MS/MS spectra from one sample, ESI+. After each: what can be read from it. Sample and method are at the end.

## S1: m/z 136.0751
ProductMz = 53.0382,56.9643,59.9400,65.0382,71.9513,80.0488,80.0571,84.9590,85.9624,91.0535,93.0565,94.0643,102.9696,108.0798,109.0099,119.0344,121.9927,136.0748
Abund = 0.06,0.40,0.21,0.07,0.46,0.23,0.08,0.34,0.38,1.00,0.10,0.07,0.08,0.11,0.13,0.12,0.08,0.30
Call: Composition C8H10NO+; not identified further. Observed at 7.1 min.

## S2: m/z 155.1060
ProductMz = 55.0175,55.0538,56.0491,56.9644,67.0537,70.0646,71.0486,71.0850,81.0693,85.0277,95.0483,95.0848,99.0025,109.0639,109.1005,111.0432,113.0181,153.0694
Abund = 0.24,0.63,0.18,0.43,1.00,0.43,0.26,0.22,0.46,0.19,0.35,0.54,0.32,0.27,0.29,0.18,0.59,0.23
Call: Mass differences fit CH2O2 to 109.1005, C2H6O to 109.0639, C2H4O2 to 95.0848. Fragments with one fitting formula: 111.0432 C6H7O2+, 109.1005 C8H13+, 109.0639 C7H9O+, 95.0848 C7H11+, 95.0483 C6H7O+, 85.0277 C4H5O2+, 81.0693 C6H9+, 71.0850 C5H11+, 71.0486 C4H7O+, 67.0537 C5H7+, 55.0538 C4H7+, 55.0175 C3H3O+. Formula: undetermined. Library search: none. Observed at 7.1 min.

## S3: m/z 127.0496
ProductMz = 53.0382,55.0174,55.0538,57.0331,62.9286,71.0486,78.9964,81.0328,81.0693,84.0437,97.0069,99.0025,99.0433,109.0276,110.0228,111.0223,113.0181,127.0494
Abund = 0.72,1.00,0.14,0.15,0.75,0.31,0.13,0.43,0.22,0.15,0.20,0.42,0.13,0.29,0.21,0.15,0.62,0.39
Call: Composition C5H7N2O2+; not identified further. Observed at 7.2 min.

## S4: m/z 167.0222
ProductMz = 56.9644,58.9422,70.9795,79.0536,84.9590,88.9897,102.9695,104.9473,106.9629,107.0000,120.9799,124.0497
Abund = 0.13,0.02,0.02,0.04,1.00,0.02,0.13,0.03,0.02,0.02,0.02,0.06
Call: Reads as inorganic or metal-containing ion. Estimated probability 0.80. Observed at 7.2 min.

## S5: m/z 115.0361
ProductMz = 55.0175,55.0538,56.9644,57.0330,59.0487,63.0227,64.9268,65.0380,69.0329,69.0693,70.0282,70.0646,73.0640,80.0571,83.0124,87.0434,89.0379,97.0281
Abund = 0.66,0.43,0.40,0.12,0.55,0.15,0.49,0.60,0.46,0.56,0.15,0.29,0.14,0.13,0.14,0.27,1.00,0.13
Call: Fragments with one fitting formula: 70.0282 C3H4NO+, 59.0487 C3H7O+. Formula: undetermined. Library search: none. Observed at 7.3 min.

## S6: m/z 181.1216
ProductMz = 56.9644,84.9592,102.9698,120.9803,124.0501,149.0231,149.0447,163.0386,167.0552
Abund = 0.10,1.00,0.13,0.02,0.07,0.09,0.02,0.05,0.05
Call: Ion formula probably C11H17O2+. This spectrum alone may not be enough to confirm it. Some main peaks are unassigned, so the spectrum may be mixed. Observed at 7.4 min.

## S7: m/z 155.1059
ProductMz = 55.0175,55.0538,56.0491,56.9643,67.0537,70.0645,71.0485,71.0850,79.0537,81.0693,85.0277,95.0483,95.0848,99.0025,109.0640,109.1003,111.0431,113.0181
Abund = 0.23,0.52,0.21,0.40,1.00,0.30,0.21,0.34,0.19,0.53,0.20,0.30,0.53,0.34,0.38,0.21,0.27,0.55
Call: Mass differences fit CH2O2 to 109.1003, C2H6O to 109.0640, C2H4O2 to 95.0848. Fragments with one fitting formula: 111.0431 C6H7O2+, 109.1003 C8H13+, 109.0640 C7H9O+, 95.0848 C7H11+, 95.0483 C6H7O+, 85.0277 C4H5O2+, 81.0693 C6H9+, 79.0537 C6H7+, 71.0850 C5H11+, 71.0485 C4H7O+, 67.0537 C5H7+, 55.0538 C4H7+, 55.0175 C3H3O+. Formula: undetermined. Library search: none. Observed at 7.5 min.

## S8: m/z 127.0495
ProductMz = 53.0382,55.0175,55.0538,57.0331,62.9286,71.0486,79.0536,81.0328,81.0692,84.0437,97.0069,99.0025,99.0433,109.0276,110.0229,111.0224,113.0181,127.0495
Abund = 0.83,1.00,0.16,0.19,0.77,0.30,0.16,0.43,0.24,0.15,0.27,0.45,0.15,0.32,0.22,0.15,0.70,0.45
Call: Composition C5H7N2O2+; not identified further. Observed at 7.6 min.

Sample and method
MS platform: Orbitrap Fusion Lumos
Study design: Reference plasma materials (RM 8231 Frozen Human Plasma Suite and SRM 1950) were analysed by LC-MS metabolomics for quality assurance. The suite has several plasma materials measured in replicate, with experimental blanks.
Method: C18 HSS T3, positive mode
Run type: blank
Study: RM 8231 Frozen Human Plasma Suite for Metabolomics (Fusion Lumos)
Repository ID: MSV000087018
